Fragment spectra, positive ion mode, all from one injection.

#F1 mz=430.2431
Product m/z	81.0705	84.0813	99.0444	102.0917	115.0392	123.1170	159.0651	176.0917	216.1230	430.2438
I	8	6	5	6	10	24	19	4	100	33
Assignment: Tentatively COC(=O)CCC(=O)OCCN1C(C)(C)CC(OC(=O)CCC(=O)OC)CC1(C)C or a related isomer (C21H35NO8, [M+H]+). Likely class: Carboxylic acids and derivatives. Estimated probability 0.53. Elutes at 3.9 min.
Structure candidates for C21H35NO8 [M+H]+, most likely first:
- COC(=O)CCC(=O)OCCN1C(C)(C)CC(OC(=O)CCC(=O)OC)CC1(C)C 0.45
- none of these 0.55
Fragment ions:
- 430.2438 C21H36NO8+ (precursor)
- 216.1230 C10H18NO4+
- 176.0917 C7H14NO4+
- 159.0651 C7H11O4+
- 123.1170 C9H15+
- 115.0392 C5H7O3+
- 102.0917 C5H12NO+
- 99.0444 C5H7O2+
- 84.0813 C5H10N+
- 81.0705 C6H9+

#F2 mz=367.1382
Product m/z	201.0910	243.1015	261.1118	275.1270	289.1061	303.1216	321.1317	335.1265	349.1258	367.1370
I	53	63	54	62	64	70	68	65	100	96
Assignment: No annotation. Elutes at 4.2 min.

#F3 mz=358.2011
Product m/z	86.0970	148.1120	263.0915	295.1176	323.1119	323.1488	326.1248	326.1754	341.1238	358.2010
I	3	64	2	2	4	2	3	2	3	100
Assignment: Ion formula probably C21H28NO4+. Another ion of the same compound would help confirm this. Estimated probability 0.55. Elutes at 4.2 min.
Fragment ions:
- 358.2010 C21H28NO4+ (precursor)
- 148.1120 C10H14N+
- 86.0970 C5H12N+

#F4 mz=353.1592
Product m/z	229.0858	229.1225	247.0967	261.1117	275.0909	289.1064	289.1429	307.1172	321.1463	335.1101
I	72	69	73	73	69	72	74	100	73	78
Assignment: C18H25O7+; most likely C18H24O7 as [M+H]+. No structure assigned. Estimated probability 0.97. Elutes at 4.2 min.
Fragment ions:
- 247.0967 C14H15O4+
- 229.1225 C15H17O2+

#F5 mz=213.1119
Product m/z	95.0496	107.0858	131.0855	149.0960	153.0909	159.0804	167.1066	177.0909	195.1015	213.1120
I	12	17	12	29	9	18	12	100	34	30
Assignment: C11H17O4+; most likely C11H16O4 as [M+H]+. No structure assigned. Estimated probability 0.75. Elutes at 3.9 min.
Fragment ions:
- 213.1120 C11H17O4+ (precursor)
- 195.1015 C11H15O3+ (H2O lost)
- 177.0909 C11H13O2+ (2 H2O lost)
- 167.1066 C10H15O2+ (CH2O2 lost)
- 159.0804 C11H11O+ (3 H2O lost)
- 153.0909 C9H13O2+ (C2H4O2 lost)
- 149.0960 C10H13O+ (CH2O2 + H2O lost)
- 131.0855 C10H11+ (CH6O4 lost)
- 107.0858 C8H11+
- 95.0496 C6H7O+

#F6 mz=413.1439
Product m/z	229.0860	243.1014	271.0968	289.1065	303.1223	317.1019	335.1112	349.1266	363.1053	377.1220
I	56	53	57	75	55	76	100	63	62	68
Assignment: C19H25O10+; most likely C19H24O10 as [M+H]+. No structure assigned. Estimated probability 0.88. Elutes at 4.2 min.
Fragment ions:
- 317.1019 C17H17O6+ (C2H8O4 lost)
- 271.0968 C16H15O4+
- 243.1014 C15H15O3+
- 229.0860 C14H13O3+

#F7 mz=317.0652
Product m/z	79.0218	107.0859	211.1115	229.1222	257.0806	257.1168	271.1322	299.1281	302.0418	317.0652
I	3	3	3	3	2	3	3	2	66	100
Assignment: Ion formula C16H13O7+; adduct and structure open. Elutes at 3.9 min.

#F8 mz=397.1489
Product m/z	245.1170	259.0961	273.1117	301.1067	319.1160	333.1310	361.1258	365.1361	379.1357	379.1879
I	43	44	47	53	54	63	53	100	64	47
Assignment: Ion formula C19H25O9+; adduct and structure open. This scan alone may not settle the call. Elutes at 4.0 min.

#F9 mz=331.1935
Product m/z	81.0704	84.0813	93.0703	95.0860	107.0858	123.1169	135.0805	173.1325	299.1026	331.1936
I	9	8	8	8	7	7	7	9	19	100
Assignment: Low-mass fragments fit 173.1325 C13H17+, 123.1169 C9H15+, 107.0858 C8H11+, 95.0860 C7H11+, 93.0703 C7H9+, 84.0813 C5H10N+, 81.0704 C6H9+. Commonly read as 84.0813 (lysine or pipecolate immonium), though other structures fit. Elutes at 3.9 min.

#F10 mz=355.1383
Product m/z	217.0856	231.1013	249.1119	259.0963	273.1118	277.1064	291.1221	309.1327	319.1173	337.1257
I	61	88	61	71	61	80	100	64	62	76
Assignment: C17H23O8+; most likely C17H22O8 as [M+H]+. No structure assigned. Estimated probability 0.95. Elutes at 4.0 min.
Fragment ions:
- 259.0963 C15H15O4+ (C2H8O4 lost)
- 249.1119 C14H17O4+
- 231.1013 C14H15O3+
- 217.0856 C13H13O3+

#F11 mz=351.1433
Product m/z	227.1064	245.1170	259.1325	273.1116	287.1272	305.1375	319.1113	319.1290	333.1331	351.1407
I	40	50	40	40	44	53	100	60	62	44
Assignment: C18H23O7+; most likely C18H22O7 as [M+H]+. No structure assigned. Estimated probability 0.92. Elutes at 4.1 min.
Fragment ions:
- 351.1407 C18H23O7+ (precursor)
- 333.1331 C18H21O6+ (H2O lost)
- 245.1170 C15H17O3+
- 227.1064 C15H15O2+

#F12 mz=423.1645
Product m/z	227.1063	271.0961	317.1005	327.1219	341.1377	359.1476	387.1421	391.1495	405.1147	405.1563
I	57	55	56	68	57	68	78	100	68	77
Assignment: Ion formula probably C21H27O9+. This scan alone may not settle the call. Elutes at 4.1 min.

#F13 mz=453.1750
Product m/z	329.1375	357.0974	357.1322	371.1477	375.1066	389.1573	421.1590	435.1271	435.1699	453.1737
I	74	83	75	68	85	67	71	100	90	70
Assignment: Ion formula probably C22H29O10+. Elutes at 4.1 min.

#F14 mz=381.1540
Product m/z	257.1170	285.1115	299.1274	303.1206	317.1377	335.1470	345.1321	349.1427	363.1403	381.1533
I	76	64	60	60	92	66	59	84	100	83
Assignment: C19H25O8+; most likely C19H24O8 as [M+H]+. No structure assigned. Elutes at 4.2 min.

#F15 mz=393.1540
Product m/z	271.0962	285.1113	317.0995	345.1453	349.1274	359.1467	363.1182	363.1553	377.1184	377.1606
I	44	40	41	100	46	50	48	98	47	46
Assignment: Ion formula C20H25O8+; adduct and structure open. This scan alone may not settle the call. Elutes at 4.0 min.

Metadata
Source given for the study: environmental samples
Run details: extract: PPL solid-phase extraction; method: laboratory 9; material: marine dissolved organic matter, PPL extract
Data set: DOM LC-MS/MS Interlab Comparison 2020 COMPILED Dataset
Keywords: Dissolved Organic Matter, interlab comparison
